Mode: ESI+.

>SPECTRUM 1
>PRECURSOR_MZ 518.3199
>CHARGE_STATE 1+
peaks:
> (104.1067, 9) C5H14NO+
> (146.9816, 89) C2H5NaO4P+
> (313.2733, 62) C19H37O3+
> (459.2476, 100) C21H41NaO7P+ (loss of C3H9N)
> (518.3212, 19) C24H50NNaO7P+ precursor
$$$$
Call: A weak lead: LPC 16:0, C24H50NO7P, [M+Na]+. Retention time: 433 s.

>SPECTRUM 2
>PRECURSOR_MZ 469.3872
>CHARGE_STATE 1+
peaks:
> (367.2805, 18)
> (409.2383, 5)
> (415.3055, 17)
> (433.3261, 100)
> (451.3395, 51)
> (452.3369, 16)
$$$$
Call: Ion formula probably C28H53O5+. A better scan would help confirm this. Some main peaks are unassigned, so the spectrum may be mixed. Retention time: 435 s.

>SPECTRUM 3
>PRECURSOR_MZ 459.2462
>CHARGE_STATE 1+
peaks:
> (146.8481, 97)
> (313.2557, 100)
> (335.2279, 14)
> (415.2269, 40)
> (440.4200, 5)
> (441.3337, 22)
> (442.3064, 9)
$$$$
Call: Ion formula probably C21H41NaO7P+. A better scan would help confirm this. Retention time: 445 s.

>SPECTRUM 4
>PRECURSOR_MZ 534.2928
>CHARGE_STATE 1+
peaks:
> (104.1067, 100) C5H14NO+
> (475.2210, 47) C21H41KO7P+ (loss of C3H9N)
> (534.2937, 13) C24H50KNO7P+ precursor
$$$$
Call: A weak lead: LPC 16:0, C24H50NO7P, [M+K]+. Retention time: 448 s.

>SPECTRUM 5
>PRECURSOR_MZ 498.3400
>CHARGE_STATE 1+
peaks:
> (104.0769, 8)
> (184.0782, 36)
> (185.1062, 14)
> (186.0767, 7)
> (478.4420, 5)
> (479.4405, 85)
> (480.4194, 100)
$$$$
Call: Ion formula probably C27H48NO7+. A better scan would help confirm this. Some main peaks are unassigned, so the spectrum may be mixed. Retention time: 451 s.

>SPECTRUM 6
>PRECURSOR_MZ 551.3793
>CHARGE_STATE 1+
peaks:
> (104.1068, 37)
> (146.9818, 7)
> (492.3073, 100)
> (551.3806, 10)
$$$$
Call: Losses from the precursor: C3H9N to 492.3073. Low-mass fragments fit 104.1068 C5H14NO+. Often a marker: 104.1068 (choline); isomers are possible. Retention time: 452 s.

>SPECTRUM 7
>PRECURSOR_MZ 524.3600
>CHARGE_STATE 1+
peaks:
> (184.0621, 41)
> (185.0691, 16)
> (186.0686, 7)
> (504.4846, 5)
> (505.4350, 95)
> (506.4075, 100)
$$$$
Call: Composition C26H53NO7P+; not identified further. What was isolated is the M+2 isotope of that ion. Retention time: 457 s.

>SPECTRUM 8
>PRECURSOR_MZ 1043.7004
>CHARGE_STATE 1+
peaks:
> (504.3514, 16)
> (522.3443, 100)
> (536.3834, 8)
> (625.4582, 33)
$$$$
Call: Composition C52H105N2O14P2+; not identified further. A better scan would help confirm this. Some main peaks are unassigned, so the spectrum may be mixed. Retention time: 462 s.

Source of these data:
Sample origin: Homo sapiens
MS platform: LTQ Velos ETD
Study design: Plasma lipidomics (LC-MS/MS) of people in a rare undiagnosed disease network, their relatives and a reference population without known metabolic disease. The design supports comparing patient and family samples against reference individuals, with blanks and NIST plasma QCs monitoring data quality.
Method: LC-MS/MS lipidomics positive mode
Clinical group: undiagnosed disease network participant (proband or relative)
Material: blood plasma
Dataset: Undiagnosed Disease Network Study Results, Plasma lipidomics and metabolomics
Tags: metabolomics, lipidomics, rare disease, undiagnosed diseases, plasma
